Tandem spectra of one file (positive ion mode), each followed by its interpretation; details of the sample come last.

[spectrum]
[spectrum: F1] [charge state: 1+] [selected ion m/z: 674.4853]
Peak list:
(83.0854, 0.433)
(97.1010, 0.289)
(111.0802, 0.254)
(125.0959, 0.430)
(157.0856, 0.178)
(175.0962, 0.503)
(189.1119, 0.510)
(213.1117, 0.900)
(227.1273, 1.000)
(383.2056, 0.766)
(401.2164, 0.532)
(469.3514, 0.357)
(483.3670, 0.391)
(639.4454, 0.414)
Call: Tentative composition C36H68NO10+. It comes off at 534 s.
Peak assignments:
83.0854 C6H11+
97.1010 C7H13+
111.0802 C7H11O+
125.0959 C8H13O+
157.0856 C8H13O3+
175.0962 C8H15O4+
189.1119 C9H17O4+
213.1117 C11H17O4+
227.1273 C12H19O4+
401.2164 C20H33O8+
469.3514 C27H49O6+
483.3670 C28H51O6+
639.4454 C36H63O9+

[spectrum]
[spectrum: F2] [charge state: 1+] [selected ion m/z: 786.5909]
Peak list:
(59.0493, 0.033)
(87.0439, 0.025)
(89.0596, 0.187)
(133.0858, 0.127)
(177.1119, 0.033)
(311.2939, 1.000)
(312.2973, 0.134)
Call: [M+NH4]+ of C40H80O13; a weak lead is CCCCCCCCCCCCCCCCCC(=O)OCCOCCOCCOCCOCCOCCOCCOCCOCCOCCOCCO or something close to it. Class: Fatty Acyls. Confidence 0.68. It comes off at 534 s.
Ranked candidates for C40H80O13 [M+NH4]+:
CCCCCCCCCCCCCCCCCC(=O)OCCOCCOCCOCCOCCOCCOCCOCCOCCOCCOCCO: 0.68
not listed: 0.32
Peak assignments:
89.0596 C4H9O2+
133.0858 C6H13O3+
311.2939 C20H39O2+

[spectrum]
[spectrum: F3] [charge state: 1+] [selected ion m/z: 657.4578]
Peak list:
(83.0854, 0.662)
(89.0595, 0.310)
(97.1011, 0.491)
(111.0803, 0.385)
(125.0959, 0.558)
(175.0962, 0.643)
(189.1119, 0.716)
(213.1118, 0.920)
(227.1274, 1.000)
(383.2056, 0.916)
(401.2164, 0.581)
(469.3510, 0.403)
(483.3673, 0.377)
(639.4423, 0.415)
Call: Tentative composition C36H65O10+. It comes off at 534 s.
Peak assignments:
83.0854 C6H11+
97.1011 C7H13+
111.0803 C7H11O+
125.0959 C8H13O+
175.0962 C8H15O4+
189.1119 C9H17O4+
213.1118 C11H17O4+
227.1274 C12H19O4+
383.2056 C20H31O7+
401.2164 C20H33O8+
469.3510 C27H49O6+
483.3673 C28H51O6+

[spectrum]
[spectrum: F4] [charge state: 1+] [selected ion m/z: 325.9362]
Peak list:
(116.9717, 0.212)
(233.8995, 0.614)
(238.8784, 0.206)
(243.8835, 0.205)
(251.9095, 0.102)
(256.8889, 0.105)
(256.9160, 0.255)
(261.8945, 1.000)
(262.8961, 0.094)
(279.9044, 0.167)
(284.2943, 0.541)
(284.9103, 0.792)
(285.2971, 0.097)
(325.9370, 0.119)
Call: Reads as inorganic or metal-containing ion. Confidence 0.80. It comes off at 537 s.

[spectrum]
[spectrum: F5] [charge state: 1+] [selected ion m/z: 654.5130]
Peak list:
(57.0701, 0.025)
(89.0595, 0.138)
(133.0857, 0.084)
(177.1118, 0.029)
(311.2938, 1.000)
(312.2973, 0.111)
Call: Likely CCCCCCCCCCCCCCCCCC(=O)OCCOCCOCCOCCOCCOCCOCCOCCO or a close isomer (C34H68O10, [M+NH4]+). Class: Fatty Acyls. Confidence 0.74. It comes off at 538 s.
Ranked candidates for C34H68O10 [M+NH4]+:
CCCCCCCCCCCCCCCCCC(=O)OCCOCCOCCOCCOCCOCCOCCOCCO: 0.74
not listed: 0.26
Peak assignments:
311.2938 C20H39O2+

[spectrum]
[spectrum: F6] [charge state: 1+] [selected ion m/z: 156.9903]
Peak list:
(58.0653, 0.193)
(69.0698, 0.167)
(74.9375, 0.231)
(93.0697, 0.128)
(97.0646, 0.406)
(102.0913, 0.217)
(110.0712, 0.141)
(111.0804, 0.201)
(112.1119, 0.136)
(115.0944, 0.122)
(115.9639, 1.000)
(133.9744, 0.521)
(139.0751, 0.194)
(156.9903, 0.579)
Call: No confident formula. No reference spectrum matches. It comes off at 539 s.

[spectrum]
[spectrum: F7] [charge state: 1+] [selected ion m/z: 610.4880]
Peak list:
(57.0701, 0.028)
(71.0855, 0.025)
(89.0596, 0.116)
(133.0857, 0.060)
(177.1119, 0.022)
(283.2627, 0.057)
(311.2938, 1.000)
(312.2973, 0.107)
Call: [M+NH4]+ of C32H64O9; a weak lead is CCCCCCCCCCCCCCCCCC(=O)OCCOCCOCCOCCOCCOCCOCCO or something close to it. Confidence 0.69. It comes off at 540 s.
Ranked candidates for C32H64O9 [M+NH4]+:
CCCCCCCCCCCCCCCCCC(=O)OCCOCCOCCOCCOCCOCCOCCO: 0.69
not listed: 0.31
Peak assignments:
283.2627 C18H35O2+
311.2938 C20H39O2+

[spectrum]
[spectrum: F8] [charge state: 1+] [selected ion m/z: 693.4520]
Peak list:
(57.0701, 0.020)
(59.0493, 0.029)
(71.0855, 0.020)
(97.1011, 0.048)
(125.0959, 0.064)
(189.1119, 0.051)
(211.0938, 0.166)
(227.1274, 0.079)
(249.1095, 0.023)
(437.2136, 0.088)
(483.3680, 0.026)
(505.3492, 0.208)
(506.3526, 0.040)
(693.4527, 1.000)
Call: Tentative composition C37H66NaO10+. It comes off at 541 s.
Peak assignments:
57.0701 C4H9+
59.0493 C3H7O+
71.0855 C5H11+
97.1011 C7H13+
125.0959 C8H13O+
189.1119 C9H17O4+
211.0938 C9H16NaO4+
227.1274 C12H19O4+
249.1095 C12H18NaO4+
437.2136 C21H34NaO8+
483.3680 C28H51O6+
505.3492 C28H50NaO6+
693.4527 C37H66NaO10+ precursor

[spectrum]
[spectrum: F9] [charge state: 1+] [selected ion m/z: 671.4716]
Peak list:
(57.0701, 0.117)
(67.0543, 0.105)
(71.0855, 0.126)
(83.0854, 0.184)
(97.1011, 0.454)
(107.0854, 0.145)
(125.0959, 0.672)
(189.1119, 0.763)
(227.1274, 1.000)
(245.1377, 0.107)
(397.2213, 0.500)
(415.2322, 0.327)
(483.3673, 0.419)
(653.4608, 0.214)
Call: Tentative composition C37H67O10+. It comes off at 543 s.
Peak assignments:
57.0701 C4H9+
67.0543 C5H7+
71.0855 C5H11+
83.0854 C6H11+
97.1011 C7H13+
107.0854 C8H11+
125.0959 C8H13O+
189.1119 C9H17O4+
227.1274 C12H19O4+
245.1377 C12H21O5+
397.2213 C21H33O7+
415.2322 C21H35O8+
483.3673 C28H51O6+
653.4608 C37H65O9+

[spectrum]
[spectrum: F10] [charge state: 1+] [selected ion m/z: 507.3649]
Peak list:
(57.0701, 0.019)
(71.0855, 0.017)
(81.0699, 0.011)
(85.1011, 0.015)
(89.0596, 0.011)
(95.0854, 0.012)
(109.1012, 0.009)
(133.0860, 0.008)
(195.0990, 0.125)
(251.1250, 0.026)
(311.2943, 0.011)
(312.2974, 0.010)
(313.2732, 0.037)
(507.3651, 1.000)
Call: Tentative composition C28H52NaO6+. It comes off at 545 s.
Peak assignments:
57.0701 C4H9+
71.0855 C5H11+
81.0699 C6H9+
85.1011 C6H13+
95.0854 C7H11+
109.1012 C8H13+
195.0990 C9H16NaO3+
251.1250 C12H20NaO4+
311.2943 C20H39O2+
313.2732 C19H37O3+
507.3651 C28H52NaO6+ precursor

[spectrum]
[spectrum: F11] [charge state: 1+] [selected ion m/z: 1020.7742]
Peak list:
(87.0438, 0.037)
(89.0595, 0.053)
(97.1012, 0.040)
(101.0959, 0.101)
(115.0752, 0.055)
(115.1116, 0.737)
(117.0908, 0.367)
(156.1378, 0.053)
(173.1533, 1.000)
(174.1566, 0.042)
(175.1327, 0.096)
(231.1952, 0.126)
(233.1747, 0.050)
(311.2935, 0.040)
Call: Tentative composition C52H110NO17+. Confidence 0.55. It comes off at 545 s.
Ranked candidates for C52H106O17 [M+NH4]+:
CCCCOCC(C)OCC(C)OCC(C)OCC(C)OCC(C)OCC(C)OCC(C)OCC(C)OCC(C)OCC(C)OCC(C)OCC(C)OCC(C)OCC(C)OCC(C)OCC(C)O: 0.31
not listed: 0.69
Peak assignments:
89.0595 C4H9O2+
101.0959 C6H13O+
115.0752 C6H11O2+
115.1116 C7H15O+
117.0908 C6H13O2+
156.1378 C9H18NO+
173.1533 C10H21O2+
175.1327 C9H19O3+
231.1952 C13H27O3+
233.1747 C12H25O4+
311.2935 C20H39O2+

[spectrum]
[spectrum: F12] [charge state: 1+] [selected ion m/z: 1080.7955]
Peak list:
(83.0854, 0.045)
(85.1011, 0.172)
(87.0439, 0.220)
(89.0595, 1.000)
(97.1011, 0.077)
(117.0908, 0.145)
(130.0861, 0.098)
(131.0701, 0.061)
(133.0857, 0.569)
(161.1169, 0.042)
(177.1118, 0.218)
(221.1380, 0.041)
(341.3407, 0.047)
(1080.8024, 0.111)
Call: Likely formula C54H110O19 ([M+NH4]+, ion C54H114NO19+). Class: Organooxygen compounds. Confidence 0.87. It comes off at 546 s.
Ranked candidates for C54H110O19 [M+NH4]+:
CCCCCCCCCCCCCCCCCCOCCOCCOCCOCCOCCOCCOCCOCCOCCOCCOCCOCCOCCOCCOCCOCCOCCOCCO: 0.48
not listed: 0.52
Peak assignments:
83.0854 C6H11+
85.1011 C6H13+
87.0439 C4H7O2+
89.0595 C4H9O2+
97.1011 C7H13+
117.0908 C6H13O2+
131.0701 C6H11O3+
133.0857 C6H13O3+
161.1169 C8H17O3+
177.1118 C8H17O4+
221.1380 C10H21O5+
341.3407 C22H45O2+
1080.8024 C54H114NO19+ precursor

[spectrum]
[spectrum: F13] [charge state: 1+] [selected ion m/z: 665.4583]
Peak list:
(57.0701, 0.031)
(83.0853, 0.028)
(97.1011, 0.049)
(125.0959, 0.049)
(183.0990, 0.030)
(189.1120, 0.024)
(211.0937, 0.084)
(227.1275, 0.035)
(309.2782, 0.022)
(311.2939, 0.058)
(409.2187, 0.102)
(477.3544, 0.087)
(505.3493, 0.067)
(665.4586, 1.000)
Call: Tentative composition C36H66NaO9+. It comes off at 548 s.
Peak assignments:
57.0701 C4H9+
83.0853 C6H11+
97.1011 C7H13+
125.0959 C8H13O+
183.0990 C8H16NaO3+
189.1120 C9H17O4+
211.0937 C9H16NaO4+
227.1275 C12H19O4+
309.2782 C20H37O2+
311.2939 C20H39O2+
409.2187 C20H34NaO7+
477.3544 C27H50NaO5+
505.3493 C28H50NaO6+
665.4586 C36H66NaO9+ precursor

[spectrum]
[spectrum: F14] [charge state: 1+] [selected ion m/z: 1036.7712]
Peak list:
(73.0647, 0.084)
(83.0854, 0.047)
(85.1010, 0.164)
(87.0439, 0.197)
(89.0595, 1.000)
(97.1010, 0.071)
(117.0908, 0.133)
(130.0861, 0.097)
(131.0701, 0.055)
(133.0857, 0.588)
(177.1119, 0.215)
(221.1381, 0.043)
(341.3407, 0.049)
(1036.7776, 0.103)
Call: Likely formula C52H106O18 ([M+NH4]+, ion C52H110NO18+). Confidence 0.84. It comes off at 548 s.
Ranked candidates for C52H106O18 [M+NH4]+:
CCCCCCCCCCCCCCCCCCOCCOCCOCCOCCOCCOCCOCCOCCOCCOCCOCCOCCOCCOCCOCCOCCOCCO: 0.48
not listed: 0.52
Peak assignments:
73.0647 C4H9O+
83.0854 C6H11+
85.1010 C6H13+
87.0439 C4H7O2+
89.0595 C4H9O2+
97.1010 C7H13+
117.0908 C6H13O2+
131.0701 C6H11O3+
133.0857 C6H13O3+
177.1119 C8H17O4+
221.1381 C10H21O5+
341.3407 C22H45O2+
1036.7776 C52H110NO18+ precursor

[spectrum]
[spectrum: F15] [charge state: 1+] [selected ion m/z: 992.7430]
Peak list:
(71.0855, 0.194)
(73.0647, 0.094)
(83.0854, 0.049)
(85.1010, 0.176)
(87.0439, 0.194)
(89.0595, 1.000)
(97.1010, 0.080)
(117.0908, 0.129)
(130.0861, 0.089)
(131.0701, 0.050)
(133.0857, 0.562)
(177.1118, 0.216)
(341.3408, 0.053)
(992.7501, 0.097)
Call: [M+NH4]+ of C50H102O17; a weak lead is CCCCCCCCCCCCCCCCCCOCCOCCOCCOCCOCCOCCOCCOCCOCCOCCOCCOCCOCCOCCOCCOCCO or something close to it. Confidence 0.52. It comes off at 549 s.
Ranked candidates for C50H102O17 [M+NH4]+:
CCCCCCCCCCCCCCCCCCOCCOCCOCCOCCOCCOCCOCCOCCOCCOCCOCCOCCOCCOCCOCCOCCO: 0.52
CC(C)CCCCCCCCCCCCCCCOCCOCCOCCOCCOCCOCCOCCOCCOCCOCCOCCOCCOCCOCCOCCOCCO: 0.04
not listed: 0.44
Peak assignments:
71.0855 C5H11+
73.0647 C4H9O+
83.0854 C6H11+
85.1010 C6H13+
87.0439 C4H7O2+
89.0595 C4H9O2+
97.1010 C7H13+
117.0908 C6H13O2+
131.0701 C6H11O3+
133.0857 C6H13O3+
177.1118 C8H17O4+
341.3408 C22H45O2+
992.7501 C50H106NO17+ precursor

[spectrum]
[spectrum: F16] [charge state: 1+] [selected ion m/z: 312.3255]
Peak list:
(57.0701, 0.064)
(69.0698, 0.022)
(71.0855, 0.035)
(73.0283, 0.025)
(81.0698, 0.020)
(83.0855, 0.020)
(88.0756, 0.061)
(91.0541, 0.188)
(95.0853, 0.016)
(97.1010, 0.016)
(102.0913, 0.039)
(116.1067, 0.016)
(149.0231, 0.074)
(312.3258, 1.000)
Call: The ion is C20H42NO+. It comes off at 550 s.

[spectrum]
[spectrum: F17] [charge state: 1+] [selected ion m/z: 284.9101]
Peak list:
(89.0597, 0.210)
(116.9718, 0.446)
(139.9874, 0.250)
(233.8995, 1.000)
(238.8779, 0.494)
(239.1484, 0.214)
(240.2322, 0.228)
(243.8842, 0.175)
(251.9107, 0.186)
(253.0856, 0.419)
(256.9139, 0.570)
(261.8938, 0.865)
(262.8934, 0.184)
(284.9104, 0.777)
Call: Reads as inorganic or metal-containing ion. Confidence 0.80. It comes off at 550 s.

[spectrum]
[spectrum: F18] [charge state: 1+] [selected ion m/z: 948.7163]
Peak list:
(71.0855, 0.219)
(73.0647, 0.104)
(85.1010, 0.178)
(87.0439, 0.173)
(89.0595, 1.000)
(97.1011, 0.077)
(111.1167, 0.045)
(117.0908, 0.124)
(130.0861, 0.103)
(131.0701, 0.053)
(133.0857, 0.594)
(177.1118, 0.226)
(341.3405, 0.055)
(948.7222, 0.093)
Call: Likely formula C48H98O16 ([M+NH4]+, ion C48H102NO16+). Confidence 0.88. It comes off at 551 s.
Ranked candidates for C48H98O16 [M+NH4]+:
CCCCCCCCCCCCCCCCCCOCCOCCOCCOCCOCCOCCOCCOCCOCCOCCOCCOCCOCCOCCOCCO: 0.48
not listed: 0.52
Peak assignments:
71.0855 C5H11+
73.0647 C4H9O+
85.1010 C6H13+
87.0439 C4H7O2+
89.0595 C4H9O2+
97.1011 C7H13+
111.1167 C8H15+
117.0908 C6H13O2+
131.0701 C6H11O3+
133.0857 C6H13O3+
177.1118 C8H17O4+
341.3405 C22H45O2+
948.7222 C48H102NO16+ precursor

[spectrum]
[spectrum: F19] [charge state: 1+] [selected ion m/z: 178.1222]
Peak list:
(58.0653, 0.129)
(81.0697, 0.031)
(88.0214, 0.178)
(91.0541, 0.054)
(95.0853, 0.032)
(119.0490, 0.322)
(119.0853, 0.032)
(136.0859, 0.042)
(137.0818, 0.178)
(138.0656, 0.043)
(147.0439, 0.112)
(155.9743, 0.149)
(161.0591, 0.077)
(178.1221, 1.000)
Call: Tentative composition C11H16NO+. It comes off at 554 s.

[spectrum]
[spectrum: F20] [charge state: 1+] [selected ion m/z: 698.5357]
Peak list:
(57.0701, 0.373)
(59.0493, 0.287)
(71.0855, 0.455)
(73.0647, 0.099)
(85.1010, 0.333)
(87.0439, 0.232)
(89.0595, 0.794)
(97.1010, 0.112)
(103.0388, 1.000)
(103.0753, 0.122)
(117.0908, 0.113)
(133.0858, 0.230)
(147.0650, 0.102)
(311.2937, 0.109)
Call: Small ions: 147.0650 C6H11O4+, 133.0858 C6H13O3+, 117.0908 C6H13O2+, 103.0753 C5H11O2+, 103.0388 C4H7O3+, 97.1010 C7H13+, 89.0595 C4H9O2+, 87.0439 C4H7O2+, 85.1010 C6H13+, 73.0647 C4H9O+, 71.0855 C5H11+, 59.0493 C3H7O+, 57.0701 C4H9+. Possible markers: 133.0858 (polyethylene glycol unit), 89.0595 (polyethylene glycol unit). No confident formula. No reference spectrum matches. It comes off at 554 s.

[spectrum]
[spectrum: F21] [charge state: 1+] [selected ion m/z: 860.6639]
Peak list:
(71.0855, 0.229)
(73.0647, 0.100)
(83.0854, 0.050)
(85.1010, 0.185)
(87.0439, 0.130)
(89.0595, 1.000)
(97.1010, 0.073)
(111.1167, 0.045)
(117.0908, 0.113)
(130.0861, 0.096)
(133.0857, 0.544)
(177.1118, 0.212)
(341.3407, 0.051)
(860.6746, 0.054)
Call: Likely formula C44H90O14 ([M+NH4]+, ion C44H94NO14+). Confidence 0.86. It comes off at 555 s.
Ranked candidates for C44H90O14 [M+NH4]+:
CCCCCCCCCCCCCCCCCCOCCOCCOCCOCCOCCOCCOCCOCCOCCOCCOCCOCCOCCO: 0.51
not listed: 0.49
Peak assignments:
71.0855 C5H11+
73.0647 C4H9O+
83.0854 C6H11+
85.1010 C6H13+
87.0439 C4H7O2+
89.0595 C4H9O2+
97.1010 C7H13+
111.1167 C8H15+
117.0908 C6H13O2+
133.0857 C6H13O3+
177.1118 C8H17O4+
341.3407 C22H45O2+
860.6746 C44H94NO14+ precursor

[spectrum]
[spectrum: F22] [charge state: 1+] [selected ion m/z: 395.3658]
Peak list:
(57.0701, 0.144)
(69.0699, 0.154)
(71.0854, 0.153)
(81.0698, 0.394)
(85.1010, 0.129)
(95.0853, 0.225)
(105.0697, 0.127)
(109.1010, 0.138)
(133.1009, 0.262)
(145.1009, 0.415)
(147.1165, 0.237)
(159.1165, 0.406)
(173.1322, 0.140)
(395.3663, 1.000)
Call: Likely formula C29H50O2 ([M+H-2H2O]+, ion C29H47+). Confidence 0.86. It comes off at 556 s.
Peak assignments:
57.0701 C4H9+
69.0699 C5H9+
71.0854 C5H11+
81.0698 C6H9+
85.1010 C6H13+
95.0853 C7H11+
105.0697 C8H9+
109.1010 C8H13+
133.1009 C10H13+
145.1009 C11H13+
147.1165 C11H15+
159.1165 C12H15+
173.1322 C13H17+
395.3663 C29H47+ precursor

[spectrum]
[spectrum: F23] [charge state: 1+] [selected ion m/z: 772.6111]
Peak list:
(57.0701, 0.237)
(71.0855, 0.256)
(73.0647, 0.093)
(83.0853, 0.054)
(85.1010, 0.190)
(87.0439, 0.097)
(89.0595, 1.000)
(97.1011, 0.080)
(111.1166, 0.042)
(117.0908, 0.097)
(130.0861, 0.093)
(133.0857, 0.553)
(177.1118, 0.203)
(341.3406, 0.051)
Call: [M+NH4]+ of C40H82O12; a weak lead is CCCCCCCCCCCCCCCCCCOCCOCCOCCOCCOCCOCCOCCOCCOCCOCCOCCO or something close to it. Class: Organooxygen compounds. Confidence 0.58. It comes off at 557 s.
Ranked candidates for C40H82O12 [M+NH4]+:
CCCCCCCCCCCCCCCCCCOCCOCCOCCOCCOCCOCCOCCOCCOCCOCCOCCO: 0.58
not listed: 0.42
Peak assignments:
57.0701 C4H9+
71.0855 C5H11+
73.0647 C4H9O+
83.0853 C6H11+
85.1010 C6H13+
87.0439 C4H7O2+
89.0595 C4H9O2+
97.1011 C7H13+
111.1166 C8H15+
117.0908 C6H13O2+
133.0857 C6H13O3+
177.1118 C8H17O4+
341.3406 C22H45O2+

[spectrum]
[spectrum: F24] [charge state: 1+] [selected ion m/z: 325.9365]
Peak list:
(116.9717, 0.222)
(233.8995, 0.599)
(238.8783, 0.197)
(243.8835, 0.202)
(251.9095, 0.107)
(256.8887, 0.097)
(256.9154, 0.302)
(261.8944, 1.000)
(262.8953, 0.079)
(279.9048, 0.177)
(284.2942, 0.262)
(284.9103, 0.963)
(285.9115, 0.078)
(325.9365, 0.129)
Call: Reads as inorganic or metal-containing ion. Confidence 0.80. It comes off at 558 s.

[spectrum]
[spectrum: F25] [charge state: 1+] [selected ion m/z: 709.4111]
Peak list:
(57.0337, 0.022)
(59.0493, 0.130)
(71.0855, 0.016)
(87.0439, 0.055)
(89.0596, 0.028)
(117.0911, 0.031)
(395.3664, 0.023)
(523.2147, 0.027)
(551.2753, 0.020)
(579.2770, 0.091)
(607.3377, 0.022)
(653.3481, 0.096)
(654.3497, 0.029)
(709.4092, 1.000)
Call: Neutral losses: C4H8 to 653.3481. Small ions: 117.0911 C6H13O2+, 89.0596 C4H9O2+, 87.0439 C4H7O2+, 71.0855 C5H11+, 59.0493 C3H7O+, 57.0337 C3H5O+. Possible markers: 89.0596 (polyethylene glycol unit). No confident formula. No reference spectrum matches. It comes off at 558 s.

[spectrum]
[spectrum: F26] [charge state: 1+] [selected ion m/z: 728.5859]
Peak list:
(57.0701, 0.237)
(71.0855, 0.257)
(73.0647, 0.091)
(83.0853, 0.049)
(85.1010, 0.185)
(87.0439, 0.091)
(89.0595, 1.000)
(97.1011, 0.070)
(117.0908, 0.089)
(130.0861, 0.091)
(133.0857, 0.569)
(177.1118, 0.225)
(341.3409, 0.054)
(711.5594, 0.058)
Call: [M+NH4]+ of C38H78O11; a weak lead is CCCCCCCCCCCCCCCCCCOCCOCCOCCOCCOCCOCCOCCOCCOCCOCCO or something close to it. Class: Organooxygen compounds. Confidence 0.68. It comes off at 559 s.
Ranked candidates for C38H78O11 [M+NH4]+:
CCCCCCCCCCCCCCCCCCOCCOCCOCCOCCOCCOCCOCCOCCOCCOCCO: 0.68
not listed: 0.32
Peak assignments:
57.0701 C4H9+
71.0855 C5H11+
73.0647 C4H9O+
83.0853 C6H11+
85.1010 C6H13+
87.0439 C4H7O2+
97.1011 C7H13+
117.0908 C6H13O2+
341.3409 C22H45O2+
711.5594 C38H79O11+

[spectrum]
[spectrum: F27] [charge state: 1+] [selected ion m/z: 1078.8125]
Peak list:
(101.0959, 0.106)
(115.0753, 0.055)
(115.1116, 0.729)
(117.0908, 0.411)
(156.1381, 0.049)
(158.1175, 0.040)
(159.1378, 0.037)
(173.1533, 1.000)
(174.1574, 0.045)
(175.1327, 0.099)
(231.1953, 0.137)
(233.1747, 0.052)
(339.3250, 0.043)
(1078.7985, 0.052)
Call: Small ions: 173.1533 C10H21O2+, 117.0908 C6H13O2+, 115.1116 C7H15O+, 115.0753 C6H11O2+, 101.0959 C6H13O+. No confident formula. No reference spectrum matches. It comes off at 559 s.

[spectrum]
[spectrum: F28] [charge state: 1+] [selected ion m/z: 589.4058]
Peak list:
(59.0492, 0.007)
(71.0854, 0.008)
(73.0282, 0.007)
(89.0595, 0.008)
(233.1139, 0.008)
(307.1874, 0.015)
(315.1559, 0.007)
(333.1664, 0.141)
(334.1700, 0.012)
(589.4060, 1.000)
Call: Tentative composition C33H58NaO7+. Another ion of the same compound would help confirm this. Confidence 0.73. It comes off at 559 s.
Peak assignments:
59.0492 C3H7O+
71.0854 C5H11+
73.0282 C3H5O2+
233.1139 C12H18NaO3+
307.1874 C16H28NaO4+
315.1559 C17H24NaO4+
333.1664 C17H26NaO5+
589.4060 C33H58NaO7+ precursor

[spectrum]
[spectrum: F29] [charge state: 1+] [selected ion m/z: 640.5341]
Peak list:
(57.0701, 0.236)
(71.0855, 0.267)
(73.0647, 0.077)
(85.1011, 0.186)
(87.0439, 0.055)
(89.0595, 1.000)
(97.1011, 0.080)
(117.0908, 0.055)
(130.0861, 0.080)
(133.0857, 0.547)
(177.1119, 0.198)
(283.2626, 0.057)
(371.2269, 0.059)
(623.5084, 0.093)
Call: [M+NH4]+ of C34H70O9; a weak lead is CCCCCCCCCCCCCCCCCCOCCOCCOCCOCCOCCOCCOCCOCCO or something close to it. Class: Organooxygen compounds. Confidence 0.61. It comes off at 562 s.
Ranked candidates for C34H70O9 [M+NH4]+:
CCCCCCCCCCCCCCCCCCOCCOCCOCCOCCOCCOCCOCCOCCO: 0.61
not listed: 0.39
Peak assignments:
57.0701 C4H9+
71.0855 C5H11+
73.0647 C4H9O+
85.1011 C6H13+
87.0439 C4H7O2+
97.1011 C7H13+
117.0908 C6H13O2+
283.2626 C18H35O2+
371.2269 C16H35O9+
623.5084 C34H71O9+

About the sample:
Source given for the study: built environment
Acquired on: Q Exactive
Study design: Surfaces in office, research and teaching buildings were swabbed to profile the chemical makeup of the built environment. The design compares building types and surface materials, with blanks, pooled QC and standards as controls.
Sample: setting: research building; extract: 50% ethanol; surface location: couch_Rarmrest; method: C18 positive ESI Q Exactive Plus; material: leather surface swab
Project: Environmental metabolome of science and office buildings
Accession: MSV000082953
